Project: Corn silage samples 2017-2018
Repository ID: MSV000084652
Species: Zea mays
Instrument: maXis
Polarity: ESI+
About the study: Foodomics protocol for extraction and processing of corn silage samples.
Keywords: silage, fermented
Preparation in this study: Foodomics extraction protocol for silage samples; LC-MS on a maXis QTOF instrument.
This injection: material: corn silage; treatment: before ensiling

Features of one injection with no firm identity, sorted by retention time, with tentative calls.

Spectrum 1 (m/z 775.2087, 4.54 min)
strong (>30%): 331.083 [C17H15O7+] 527.155
medium (5-30%): 109.029 [C6H5O2+] 127.040 [C6H7O3+] 187.064 207.066 [C11H11O4+] 329.066 332.086 528.155 773.489 775.209 [precursor]
weak (<5%): 177.054 191.071 [C11H11O3+]
-> Likely COc1cc(C(O)C(CO)Oc2c(OC)cc(-c3cc(=O)c4c(O)cc(OC5OC(COC(=O)CC(=O)O)C(O)C(O)C5O)cc4o3)cc2OC)ccc1O or a close isomer (C36H38O19, [M+H]+). A better scan would help confirm this. (p = 0.72).
Possible structures for C36H38O19 [M+H]+ (probability): COc1cc(C(O)C(CO)Oc2c(OC)cc(-c3cc(=O)c4c(O)cc(OC5OC(COC(=O)CC(=O)O)C(O)C(O)C5O)cc4o3)cc2OC)ccc1O (0.35) | not listed (0.65)

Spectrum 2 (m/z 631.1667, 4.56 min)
strong (>30%): 291.197 315.090 329.070 469.115 [C22H22NaO10+]
medium (5-30%): 127.041 [C6H7O3+] 145.058 162.023 163.033 177.035 177.057 [C10H9O3+] 179.050 181.056 207.066 209.082 211.142 233.064 [C7H14NaO7+] 241.051 273.188 [C18H25O2+] 292.199 301.076 [C16H13O6+] 331.079 367.216 399.204 467.103 470.124 585.324 587.337 629.298
-> Tentative composition C28H32NaO15+. (p = 0.83)

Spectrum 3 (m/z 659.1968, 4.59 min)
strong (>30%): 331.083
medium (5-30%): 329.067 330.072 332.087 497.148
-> Mass differences fit C6H10O5 to 497.148. Tentative formulas, best first: C27H35N2O17+ 0.09.

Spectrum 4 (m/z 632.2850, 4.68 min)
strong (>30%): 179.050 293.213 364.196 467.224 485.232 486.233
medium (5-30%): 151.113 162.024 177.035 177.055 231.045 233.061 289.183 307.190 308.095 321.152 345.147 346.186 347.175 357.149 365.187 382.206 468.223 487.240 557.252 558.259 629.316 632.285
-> Mass differences fit C2H5NO2 to 557.252.

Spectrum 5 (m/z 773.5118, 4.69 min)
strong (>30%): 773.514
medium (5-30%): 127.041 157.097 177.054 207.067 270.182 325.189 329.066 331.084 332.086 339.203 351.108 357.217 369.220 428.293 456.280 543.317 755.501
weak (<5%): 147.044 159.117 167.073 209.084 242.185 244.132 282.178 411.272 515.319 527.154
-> Mass differences fit H2O to 755.501.

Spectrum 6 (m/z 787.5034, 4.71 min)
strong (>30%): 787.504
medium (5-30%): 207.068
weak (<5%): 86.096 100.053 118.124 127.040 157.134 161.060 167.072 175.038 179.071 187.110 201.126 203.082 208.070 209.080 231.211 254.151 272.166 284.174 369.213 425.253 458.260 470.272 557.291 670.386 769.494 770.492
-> Mass differences fit H2O to 769.494. Low-mass fragments fit 118.124 C6H16NO+.

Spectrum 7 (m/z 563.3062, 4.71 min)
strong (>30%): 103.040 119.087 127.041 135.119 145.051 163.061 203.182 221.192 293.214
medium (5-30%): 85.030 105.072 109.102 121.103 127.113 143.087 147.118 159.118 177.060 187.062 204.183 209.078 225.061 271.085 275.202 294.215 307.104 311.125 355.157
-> Low-mass fragments fit 135.119 C10H15+, 121.103 C9H13+, 119.087 C9H11+, 103.040 C4H7O3+, 85.030 C4H5O2+. Tentative formulas, best first: C31H47O7S+ 0.15.

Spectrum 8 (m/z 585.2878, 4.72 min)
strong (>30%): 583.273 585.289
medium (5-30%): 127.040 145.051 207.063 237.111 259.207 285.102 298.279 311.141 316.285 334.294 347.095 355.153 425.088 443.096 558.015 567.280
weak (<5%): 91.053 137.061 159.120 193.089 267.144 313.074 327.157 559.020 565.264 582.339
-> Mass differences fit H2O to 567.280.

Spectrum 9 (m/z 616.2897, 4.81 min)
strong (>30%): 273.188 [C18H25O2+] 291.197 297.170 451.226 [C26H31N2O5+] 475.995 477.992 540.006
medium (5-30%): 127.041 [C6H7O3+] 145.062 [C5H9N2O3+] 147.048 147.119 [C11H15+] 149.097 [C10H13O+] 162.024 [C5H8NO3S+] 177.035 179.051 207.068 [C11H11O4+] 292.199 298.148 349.202 351.962 366.213 393.971 400.167 413.982 452.231 455.985 469.243 [C23H37N2O6S+] 558.014
-> Tentative composition C28H46N3O10S+. A better scan would help confirm this. (p = 0.75)

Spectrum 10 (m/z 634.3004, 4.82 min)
strong (>30%): 285.130 366.211 469.239 487.249
medium (5-30%): 155.108 [C9H15O2+] 162.024 [C5H8NO3S+] 179.050 212.114 231.046 233.061 286.132 291.198 [C18H27O3+] 292.202 297.128 308.093 309.210 323.169 348.201 349.189 367.198 384.221 394.206 451.230 470.241 488.252 489.251 559.269 634.302 [precursor]
-> Likely formula C28H47N3O11S ([M+H]+, ion C28H48N3O11S+). (p = 0.73).
Possible structures for C28H47N3O11S [M+H]+ (probability): CCCCCC(O)C=CC1C(SCC(NC(=O)CCC(N)C(=O)O)C(=O)NCC(=O)O)CC(O)C1CC(O)CCC(=O)O (in silico) (0.15) | not listed (0.85)

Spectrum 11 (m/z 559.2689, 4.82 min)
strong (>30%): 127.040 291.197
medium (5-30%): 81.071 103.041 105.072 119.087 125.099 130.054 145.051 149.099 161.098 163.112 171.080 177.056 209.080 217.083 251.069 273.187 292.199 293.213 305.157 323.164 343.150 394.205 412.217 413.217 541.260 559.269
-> Mass differences fit H2O to 541.260. Low-mass fragments fit 125.099 C8H13O+, 119.087 C9H11+, 81.071 C6H9+. Tentative formulas, best first: C29H39N2O9+ 0.22.

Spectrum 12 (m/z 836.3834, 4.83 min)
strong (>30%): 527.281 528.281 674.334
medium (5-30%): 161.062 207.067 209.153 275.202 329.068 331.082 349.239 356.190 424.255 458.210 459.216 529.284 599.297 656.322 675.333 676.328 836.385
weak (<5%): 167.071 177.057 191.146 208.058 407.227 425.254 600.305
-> Mass differences fit C6H10O5 to 674.334, C6H12O6 to 656.322.

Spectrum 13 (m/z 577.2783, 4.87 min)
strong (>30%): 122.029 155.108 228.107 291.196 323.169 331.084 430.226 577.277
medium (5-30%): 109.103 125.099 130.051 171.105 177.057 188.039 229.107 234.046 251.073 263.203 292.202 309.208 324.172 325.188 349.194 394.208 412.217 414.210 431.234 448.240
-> Mass differences fit C5H7NO3 to 448.240. Low-mass fragments fit 109.103 C8H13+. Tentative formulas, best first: C33H41N2O5S+ 0.11.

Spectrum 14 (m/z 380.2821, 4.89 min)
strong (>30%): 182.156 [C11H20NO+] 380.280 [precursor]
medium (5-30%): 107.090 121.066 [C8H9O+] 123.045 [C7H7O2+] 138.098 147.046 [C9H7O2+] 147.117 154.165 161.098 [C11H13O+] 173.136 [C13H17+] 180.144 188.046 193.103 [C15H13+] 208.166 209.078 224.168 [C13H22NO2+] 254.177 [C14H24NO3+] 292.196 321.128 338.267 362.265
-> Tentative composition C22H38NO4+. (p = 0.56)

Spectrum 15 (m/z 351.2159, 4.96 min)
strong (>30%): 351.216 [precursor]
medium (5-30%): 119.086 123.081 [C8H11O+] 161.134 [C12H17+] 162.128 223.094 237.114 [C11H18NaO4+] 349.200
weak (<5%): 85.033 105.071 [C8H9+] 107.088 [C8H11+] 111.081 [C7H11O+] 131.086 133.097 134.060 135.085 147.116 149.094 [C8H14NaO+] 161.025 180.142 195.092 235.137 263.129 [C13H20NaO4+ loss of C5H12O] 277.085 297.137
-> Likely formula C18H32O5 ([M+Na]+, ion C18H32NaO5+). Another ion of the same compound would help confirm this. (p = 0.80)

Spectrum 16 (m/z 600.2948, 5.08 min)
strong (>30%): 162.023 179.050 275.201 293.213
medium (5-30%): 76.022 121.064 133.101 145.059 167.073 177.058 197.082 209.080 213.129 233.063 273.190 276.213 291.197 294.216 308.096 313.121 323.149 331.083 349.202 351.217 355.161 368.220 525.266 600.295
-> Mass differences fit C2H5NO2 to 525.266.

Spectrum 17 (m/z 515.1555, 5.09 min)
strong (>30%): 177.056 [C10H9O3+]
medium (5-30%): 145.030 [C9H5O2+] 178.060
-> Tentative composition C26H27O11+. Likely class: Cinnamic acids and derivatives. (p = 0.90)

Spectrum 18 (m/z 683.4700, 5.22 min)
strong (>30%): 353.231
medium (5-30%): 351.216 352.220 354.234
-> Tentative composition C36H68NaO10+. (p = 0.52)

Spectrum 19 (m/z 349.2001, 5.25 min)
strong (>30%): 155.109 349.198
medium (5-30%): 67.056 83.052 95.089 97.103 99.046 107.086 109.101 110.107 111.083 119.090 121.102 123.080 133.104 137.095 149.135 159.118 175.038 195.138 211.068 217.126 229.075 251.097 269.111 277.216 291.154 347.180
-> Low-mass fragments fit 159.118 C12H15+, 149.135 C11H17+, 99.046 C5H7O2+, 97.103 C7H13+, 67.056 C5H7+.
